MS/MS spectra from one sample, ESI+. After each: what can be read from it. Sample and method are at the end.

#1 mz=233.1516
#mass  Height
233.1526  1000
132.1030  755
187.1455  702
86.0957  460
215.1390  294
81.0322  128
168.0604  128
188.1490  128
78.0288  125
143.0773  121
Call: Precursor loses CH2O2 to 187.1455. Small ions: 86.0957 C5H12N+. Often a marker: 86.0957 (leucine or isoleucine immonium); isomers are possible. Retention 32 s.

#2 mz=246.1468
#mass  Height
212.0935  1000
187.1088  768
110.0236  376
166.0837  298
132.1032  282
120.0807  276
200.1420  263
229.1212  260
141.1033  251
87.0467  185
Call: Small ions: 120.0807 C8H10N+, 110.0236 C5H4NO2+. Often a marker: 120.0807 (phenylalanine immonium); isomers are possible. Retention 32 s.

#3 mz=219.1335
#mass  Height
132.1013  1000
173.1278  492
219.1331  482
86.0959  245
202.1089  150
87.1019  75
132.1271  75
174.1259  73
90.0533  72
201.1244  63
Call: C9H19N2O4+; most likely C9H18N2O4 as [M+H]+. No structure assigned. Class: Carboxylic acids and derivatives. A better scan would help confirm this. Retention 33 s.
Peak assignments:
86.0959 = C5H12N+ (loss of C4H7NO4)
132.1013 = C6H14NO2+ (loss of C3H5NO2)
173.1278 = C8H17N2O2+ (loss of CH2O2)
219.1331 = C9H19N2O4+ precursor
Ranked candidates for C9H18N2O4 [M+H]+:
Serylleucine, CC(C)CC(NC(=O)C(N)CO)C(=O)O 0.18
CC(C)CC(NC(=O)C(O)CN)C(=O)O 0.10
not listed 0.72

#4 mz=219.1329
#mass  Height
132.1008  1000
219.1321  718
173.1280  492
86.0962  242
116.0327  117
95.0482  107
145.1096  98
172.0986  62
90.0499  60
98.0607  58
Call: Likely Serylleucine, CC(C)CC(NC(=O)C(N)CO)C(=O)O or a close isomer (C9H18N2O4, [M+H]+). Class: Carboxylic acids and derivatives. Retention 34 s.
Peak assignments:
86.0962 = C5H12N+ (loss of C4H7NO4)
95.0482 = C6H7O+ (loss of C3H12N2O3)
116.0327 = C4H6NO3+ (loss of C5H13NO)
132.1008 = C6H14NO2+ (loss of C3H5NO2)
173.1280 = C8H17N2O2+ (loss of CH2O2)
219.1321 = C9H19N2O4+ precursor
Ranked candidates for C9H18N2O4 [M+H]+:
Serylleucine, CC(C)CC(NC(=O)C(N)CO)C(=O)O 0.45
Ser-Ile, CCC(C)C(NC(=O)C(N)CO)C(=O)O 0.09
CC(C)CC(NC(=O)C(O)CN)C(=O)O 0.04
not listed 0.42

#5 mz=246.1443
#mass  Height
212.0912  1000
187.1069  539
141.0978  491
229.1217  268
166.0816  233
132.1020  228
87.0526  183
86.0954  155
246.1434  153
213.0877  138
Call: The ion is C10H20N3O4+. A better scan would help confirm this. Retention 34 s.

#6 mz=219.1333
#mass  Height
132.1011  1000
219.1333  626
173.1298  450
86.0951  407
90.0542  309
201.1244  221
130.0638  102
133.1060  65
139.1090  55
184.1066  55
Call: [M+H]+ of C9H18N2O4; a weak lead is Serylleucine, CC(C)CC(NC(=O)C(N)CO)C(=O)O or something close to it. A better scan would help confirm this. Retention 35 s.
Peak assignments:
86.0951 = C5H12N+ (loss of C4H7NO4)
90.0542 = C3H8NO2+ (loss of C6H11NO2)
130.0638 = C9H8N+ (loss of H11NO4)
132.1011 = C6H14NO2+ (loss of C3H5NO2)
219.1333 = C9H19N2O4+ precursor
Ranked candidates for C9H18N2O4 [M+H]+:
Serylleucine, CC(C)CC(NC(=O)C(N)CO)C(=O)O 0.40
Ser-Ile, CCC(C)C(NC(=O)C(N)CO)C(=O)O 0.09
CC(C)CC(NC(=O)C(O)CN)C(=O)O 0.04
not listed 0.47

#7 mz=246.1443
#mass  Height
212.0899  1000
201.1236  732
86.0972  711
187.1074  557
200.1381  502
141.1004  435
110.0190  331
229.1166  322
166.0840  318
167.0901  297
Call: C10H20N3O4+; most likely C10H19N3O4 as [M+H]+. No structure assigned. Retention 35 s.

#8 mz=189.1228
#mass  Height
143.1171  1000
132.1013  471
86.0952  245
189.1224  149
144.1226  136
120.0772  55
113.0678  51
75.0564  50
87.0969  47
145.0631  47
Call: Likely Gly-Leu, CC(C)CC(NC(=O)CN)C(=O)O or a close isomer (C8H16N2O3, [M+H]+). Class: Carboxylic acids and derivatives. A better scan would help confirm this. Retention 35 s.
Peak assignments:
86.0952 = C5H12N+ (loss of C3H5NO3)
132.1013 = C6H14NO2+ (loss of C2H3NO)
143.1171 = C7H15N2O+ (loss of CH2O2)
189.1224 = C8H17N2O3+ precursor
Ranked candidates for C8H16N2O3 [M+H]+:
Gly-Leu, CC(C)CC(NC(=O)CN)C(=O)O 0.76
Gly-Ile, CCC(C)C(NC(=O)CN)C(=O)O 0.03
not listed 0.21

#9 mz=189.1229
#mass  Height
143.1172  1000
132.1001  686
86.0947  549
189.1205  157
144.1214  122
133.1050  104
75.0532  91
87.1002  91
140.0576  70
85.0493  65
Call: The ion is C8H17N2O3+. A better scan would help confirm this. Some main peaks are unassigned, so the spectrum may be mixed. Retention 35 s.

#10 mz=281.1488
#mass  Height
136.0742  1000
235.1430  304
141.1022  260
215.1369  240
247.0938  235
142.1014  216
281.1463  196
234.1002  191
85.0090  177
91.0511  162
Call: [M+H]+ of C14H20N2O4; a weak lead is Tyrosyl-Valine, CC(C)C(NC(=O)C(N)Cc1ccc(O)cc1)C(=O)O or something close to it. Class: Carboxylic acids and derivatives. A better scan would help confirm this. Retention 36 s.
Peak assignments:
136.0742 = C8H10NO+ (loss of C6H11NO3)
141.1022 = C7H13N2O+ (loss of C7H8O3)
215.1369 = C10H19N2O3+ (loss of C4H2O)
234.1002 = C12H14N2O3+•
235.1430 = C13H19N2O2+ (loss of CH2O2)
281.1463 = C14H21N2O4+ precursor
Ranked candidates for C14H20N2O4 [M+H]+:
Tyrosyl-Valine, CC(C)C(NC(=O)C(N)Cc1ccc(O)cc1)C(=O)O 0.29
not listed 0.71

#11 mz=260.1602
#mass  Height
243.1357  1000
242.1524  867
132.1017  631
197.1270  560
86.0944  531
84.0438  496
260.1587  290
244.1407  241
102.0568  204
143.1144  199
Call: The ion is C11H22N3O4+. Retention 37 s.

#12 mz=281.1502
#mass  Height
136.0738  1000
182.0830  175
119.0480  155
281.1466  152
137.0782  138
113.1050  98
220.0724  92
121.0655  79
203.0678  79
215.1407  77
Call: Ion formula probably C14H21N2O4+. A better scan would help confirm this. Retention 37 s.

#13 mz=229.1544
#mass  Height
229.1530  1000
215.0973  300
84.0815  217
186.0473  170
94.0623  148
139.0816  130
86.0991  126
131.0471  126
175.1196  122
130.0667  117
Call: Ion formula probably C11H21N2O3+. Retention 38 s.

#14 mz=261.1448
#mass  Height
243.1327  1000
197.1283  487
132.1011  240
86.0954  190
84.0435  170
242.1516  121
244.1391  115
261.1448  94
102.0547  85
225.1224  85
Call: [M+H]+ of C11H20N2O5; a weak lead is Glu-Leu, CC(C)CC(NC(=O)C(N)CCC(=O)O)C(=O)O or something close to it. Class: Carboxylic acids and derivatives. Retention 40 s.
Peak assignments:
84.0435 = C4H6NO+ (loss of C7H15NO4)
86.0954 = C5H12N+ (loss of C6H9NO5)
102.0547 = C4H8NO2+ (loss of C7H13NO3)
132.1011 = C6H14NO2+ (loss of C5H7NO3)
197.1283 = C10H17N2O2+ (loss of CH2O2 + H2O)
225.1224 = C11H17N2O3+ (loss of 2 H2O)
243.1327 = C11H19N2O4+ (loss of H2O)
261.1448 = C11H21N2O5+ precursor
Ranked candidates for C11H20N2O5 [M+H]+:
Glu-Leu, CC(C)CC(NC(=O)C(N)CCC(=O)O)C(=O)O 0.18
glutamylisoleucine, CCC(C)C(NC(=O)C(N)CCC(=O)O)C(=O)O 0.14
gamma-Glutamylleucine, CC(C)CC(NC(=O)CCC(N)C(=O)O)C(=O)O 0.05
not listed 0.63

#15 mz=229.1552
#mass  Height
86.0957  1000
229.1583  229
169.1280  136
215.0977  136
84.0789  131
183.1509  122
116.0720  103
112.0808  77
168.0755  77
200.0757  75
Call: C11H21N2O3+; most likely C11H20N2O3 as [M+H]+. No structure assigned. A better scan would help confirm this. Retention 41 s.
Peak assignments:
86.0957 = C5H12N+ (loss of C6H9NO3)

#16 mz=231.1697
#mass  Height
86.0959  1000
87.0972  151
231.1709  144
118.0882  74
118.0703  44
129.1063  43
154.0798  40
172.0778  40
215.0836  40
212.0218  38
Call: C11H23N2O3+; most likely C11H22N2O3 as [M+H]+. No structure assigned. Class: Carboxylic acids and derivatives. A better scan would help confirm this. Retention 42 s.
Peak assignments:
86.0959 = C5H12N+ (loss of C6H11NO3)
231.1709 = C11H23N2O3+ precursor
Ranked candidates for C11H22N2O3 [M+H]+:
CCCCNCC(=O)NC(C(=O)O)C(C)C 0.30
H-Ile-Val-OH, CCC(C)C(N)C(=O)NC(C(=O)O)C(C)C 0.03
Valylleucine, CC(C)CC(NC(=O)C(N)C(C)C)C(=O)O 0.03
not listed 0.64

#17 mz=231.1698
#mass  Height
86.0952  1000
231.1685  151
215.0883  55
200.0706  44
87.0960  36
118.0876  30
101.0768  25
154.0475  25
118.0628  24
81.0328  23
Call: C11H23N2O3+; most likely C11H22N2O3 as [M+H]+. No structure assigned. Class: Carboxylic acids and derivatives. A better scan would help confirm this. Retention 42 s.
Peak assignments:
86.0952 = C5H12N+ (loss of C6H11NO3)
231.1685 = C11H23N2O3+ precursor

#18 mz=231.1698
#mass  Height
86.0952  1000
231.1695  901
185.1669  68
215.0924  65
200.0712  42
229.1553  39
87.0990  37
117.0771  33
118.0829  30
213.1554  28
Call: Likely ValylIsoleucine, CCC(C)C(NC(=O)C(N)C(C)C)C(=O)O or a close isomer (C11H22N2O3, [M+H]+). Class: Carboxylic acids and derivatives. A better scan would help confirm this. Retention 43 s.
Peak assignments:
86.0952 = C5H12N+ (loss of C6H11NO3)
231.1695 = C11H23N2O3+ precursor

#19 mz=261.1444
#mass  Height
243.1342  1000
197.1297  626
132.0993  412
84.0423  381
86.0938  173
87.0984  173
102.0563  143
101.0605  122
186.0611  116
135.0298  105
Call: The ion is C11H21N2O5+. A better scan would help confirm this. Retention 43 s.

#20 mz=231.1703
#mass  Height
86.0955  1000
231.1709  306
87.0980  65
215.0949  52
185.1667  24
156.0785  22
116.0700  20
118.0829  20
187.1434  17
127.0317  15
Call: Likely ValylIsoleucine, CCC(C)C(NC(=O)C(N)C(C)C)C(=O)O or a close isomer (C11H22N2O3, [M+H]+). A better scan would help confirm this. Retention 44 s.
Peak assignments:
86.0955 = C5H12N+ (loss of C6H11NO3)
231.1709 = C11H23N2O3+ precursor

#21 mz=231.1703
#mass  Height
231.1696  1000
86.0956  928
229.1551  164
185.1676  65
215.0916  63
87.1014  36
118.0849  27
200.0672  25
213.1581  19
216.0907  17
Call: [M+H]+ of C11H22N2O3; a weak lead is H-Ile-Val-OH, CCC(C)C(N)C(=O)NC(C(=O)O)C(C)C or something close to it. Class: Carboxylic acids and derivatives. Retention 45 s.
Peak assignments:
86.0956 = C5H12N+ (loss of C6H11NO3)
231.1696 = C11H23N2O3+ precursor
Ranked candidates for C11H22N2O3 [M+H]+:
H-Ile-Val-OH, CCC(C)C(N)C(=O)NC(C(=O)O)C(C)C 0.49
Leucylvaline, CC(C)CC(N)C(=O)NC(C(=O)O)C(C)C 0.06
not listed 0.45

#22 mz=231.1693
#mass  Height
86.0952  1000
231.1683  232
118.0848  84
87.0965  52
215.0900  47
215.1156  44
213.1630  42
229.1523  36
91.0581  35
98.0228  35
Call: C11H23N2O3+; most likely C11H22N2O3 as [M+H]+. No structure assigned. Class: Carboxylic acids and derivatives. A better scan would help confirm this. Retention 46 s.
Peak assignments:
86.0952 = C5H12N+ (loss of C6H11NO3)
118.0848 = C5H12NO2+ (loss of C6H11NO)
231.1683 = C11H23N2O3+ precursor
Ranked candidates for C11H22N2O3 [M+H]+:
H-Ile-Val-OH, CCC(C)C(N)C(=O)NC(C(=O)O)C(C)C 0.12
Leucylvaline, CC(C)CC(N)C(=O)NC(C(=O)O)C(C)C 0.06
not listed 0.82

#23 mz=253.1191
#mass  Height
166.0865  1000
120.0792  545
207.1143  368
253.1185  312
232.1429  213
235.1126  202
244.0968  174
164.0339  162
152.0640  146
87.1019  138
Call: Ion formula probably C12H17N2O4+. Class: Carboxylic acids and derivatives. Retention 47 s.
Peak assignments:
120.0792 = C8H10N+ (loss of C4H7NO4)
164.0339 = C8H6NO3+ (loss of C4H11NO)
166.0865 = C9H12NO2+ (loss of C3H5NO2)
253.1185 = C12H17N2O4+ precursor
Ranked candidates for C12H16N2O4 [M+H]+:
Ser-phe, NC(CO)C(=O)NC(Cc1ccccc1)C(=O)O 0.15
not listed 0.85

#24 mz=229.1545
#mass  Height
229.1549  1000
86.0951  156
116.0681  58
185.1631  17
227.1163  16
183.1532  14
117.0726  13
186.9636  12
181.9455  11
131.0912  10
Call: C11H21N2O3+; most likely C11H20N2O3 as [M+H]+. No structure assigned. Retention 47 s.
Peak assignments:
86.0951 = C5H12N+ (loss of C6H9NO3)
185.1631 = C10H21N2O+ (loss of CO2)
229.1549 = C11H21N2O3+ precursor
Ranked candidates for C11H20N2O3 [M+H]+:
Leucylproline, CC(C)CC(N)C(=O)N1CCCC1C(=O)O 0.05
H-Ile-Pro-OH, CCC(C)C(N)C(=O)N1CCCC1C(=O)O 0.05
not listed 0.90

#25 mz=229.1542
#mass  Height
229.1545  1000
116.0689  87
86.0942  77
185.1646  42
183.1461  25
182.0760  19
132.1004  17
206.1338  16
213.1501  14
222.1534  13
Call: C11H21N2O3+; most likely C11H20N2O3 as [M+H]+. No structure assigned. Retention 49 s.

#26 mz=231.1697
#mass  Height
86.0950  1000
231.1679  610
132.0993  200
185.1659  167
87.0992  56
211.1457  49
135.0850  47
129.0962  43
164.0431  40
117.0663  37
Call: C11H23N2O3+; most likely C11H22N2O3 as [M+H]+. No structure assigned. Class: Carboxylic acids and derivatives. A better scan would help confirm this. Retention 50 s.
Peak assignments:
86.0950 = C5H12N+ (loss of C6H11NO3)
231.1679 = C11H23N2O3+ precursor
Ranked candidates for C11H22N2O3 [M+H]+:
CCCCNCC(=O)NC(C(=O)O)C(C)C 0.30
H-Ile-Val-OH, CCC(C)C(N)C(=O)NC(C(=O)O)C(C)C 0.03
Valylleucine, CC(C)CC(NC(=O)C(N)C(C)C)C(=O)O 0.03
not listed 0.64

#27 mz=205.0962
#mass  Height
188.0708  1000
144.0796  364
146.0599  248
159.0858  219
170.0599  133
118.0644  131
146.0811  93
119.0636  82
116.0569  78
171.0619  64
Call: [M+H]+ of C11H12N2O2, probably Tryptophan, NC(Cc1c[nH]c2ccccc12)C(=O)O. Class: Indoles and derivatives. Retention 50 s.
Peak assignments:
118.0644 = C8H8N+ (*c1c[nH]c2ccccc12)
144.0796 = C10H10N+ (loss of CH3NO2)
146.0599 = C9H8NO+ (loss of C2H5NO)
170.0599 = C11H8NO+ (loss of H2O + NH3)
188.0708 = C11H10NO2+ (loss of NH3)
Ranked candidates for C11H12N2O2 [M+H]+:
Tryptophan, NC(Cc1c[nH]c2ccccc12)C(=O)O 0.88
not listed 0.12

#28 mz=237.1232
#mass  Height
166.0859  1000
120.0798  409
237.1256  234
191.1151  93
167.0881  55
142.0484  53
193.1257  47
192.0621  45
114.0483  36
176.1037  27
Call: C12H17N2O3+; most likely C12H16N2O3 as [M+H]+. No structure assigned. Class: Carboxylic acids and derivatives. A better scan would help confirm this. Retention 55 s.
Peak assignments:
120.0798 = C8H10N+ (loss of C4H7NO3)
142.0484 = C6H8NO3+ (loss of C6H9N)
166.0859 = C9H12NO2+ (loss of C3H5NO)
Ranked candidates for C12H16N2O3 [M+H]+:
Ala-phe, CC(N)C(=O)NC(Cc1ccccc1)C(=O)O 0.23
beta-Ala-Phe, NCCC(=O)NC(Cc1ccccc1)C(=O)O 0.05
not listed 0.72

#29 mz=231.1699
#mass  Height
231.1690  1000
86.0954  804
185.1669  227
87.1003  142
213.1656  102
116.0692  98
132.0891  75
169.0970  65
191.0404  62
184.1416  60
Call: C11H23N2O3+; most likely C11H22N2O3 as [M+H]+. No structure assigned. Class: Carboxylic acids and derivatives. Retention 57 s.
Peak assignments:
86.0954 = C5H12N+ (loss of C6H11NO3)
116.0692 = C5H10NO2+ (loss of C6H13NO)
169.0970 = C8H13N2O2+ (loss of C3H10O)
231.1690 = C11H23N2O3+ precursor
Ranked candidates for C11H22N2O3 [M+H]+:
Leucylvaline, CC(C)CC(N)C(=O)NC(C(=O)O)C(C)C 0.10
H-Ile-Val-OH, CCC(C)C(N)C(=O)NC(C(=O)O)C(C)C 0.05
not listed 0.85

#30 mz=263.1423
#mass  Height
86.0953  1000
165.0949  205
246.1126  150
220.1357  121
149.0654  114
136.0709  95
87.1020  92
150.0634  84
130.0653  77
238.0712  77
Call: C11H23N2O3S+; most likely C11H22N2O3S as [M+H]+. No structure assigned. Retention 59 s.
Peak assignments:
86.0953 = C5H12N+ (loss of C6H11NO3S)
130.0653 = C9H8N+ (loss of C2H15NO3S)
220.1357 = C10H22NO2S+ (loss of HNCO)

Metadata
Source: Homo sapiens
Acquired on: maXis
Material: feces
Extract: methanol-water (1:1)
Method: reverse phase C18, ESI positive, maXis II
Clinical group: healthy
Title: twin study
Tags: fecal, NAFLD, twins
